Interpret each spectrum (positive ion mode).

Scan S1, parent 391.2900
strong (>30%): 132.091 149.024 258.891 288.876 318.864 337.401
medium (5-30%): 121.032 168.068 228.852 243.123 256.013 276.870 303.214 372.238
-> Tentative composition C24H39O4+. A better scan would help confirm this. Much of the strong signal is not assigned to this ion. RT = 3.3 min

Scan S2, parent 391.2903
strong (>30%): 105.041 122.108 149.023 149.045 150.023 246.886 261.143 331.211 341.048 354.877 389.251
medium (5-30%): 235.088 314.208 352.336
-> Tentative composition C24H39O4+. A better scan would help confirm this. Much of the strong signal is not assigned to this ion. RT = 1.7 min

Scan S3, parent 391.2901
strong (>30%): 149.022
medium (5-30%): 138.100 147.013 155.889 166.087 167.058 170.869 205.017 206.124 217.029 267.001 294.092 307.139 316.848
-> Tentative composition C24H39O4+. A better scan would help confirm this. Much of the strong signal is not assigned to this ion. RT = 3.6 min

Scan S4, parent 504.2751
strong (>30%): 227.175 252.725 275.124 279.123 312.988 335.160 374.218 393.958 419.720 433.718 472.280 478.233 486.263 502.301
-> Tentative composition C26H43KNO6+. This ion alone may not settle the call. RT = 5.2 min

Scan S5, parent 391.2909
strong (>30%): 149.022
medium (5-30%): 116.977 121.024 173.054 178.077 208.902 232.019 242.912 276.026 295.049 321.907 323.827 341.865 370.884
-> Tentative composition C24H39O4+. A better scan would help confirm this. Much of the strong signal is not assigned to this ion. RT = 3.3 min

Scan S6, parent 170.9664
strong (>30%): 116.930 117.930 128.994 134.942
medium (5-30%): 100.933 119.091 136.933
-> Likely inorganic or metal-containing ion. RT = 2.9 min

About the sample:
Organisms in the study include: Acropora, Porites
Mass spectrometer: maXis
Study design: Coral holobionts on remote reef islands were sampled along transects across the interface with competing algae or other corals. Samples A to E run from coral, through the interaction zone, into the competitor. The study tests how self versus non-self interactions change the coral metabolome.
Sample: material: coral or algae tissue disc; transect sample: D; extract: 70% methanol; setting: Starbuck island; method: maXis qTOF positive mode
Study: Southern Line Islands Coral Interactions metabolome
Repository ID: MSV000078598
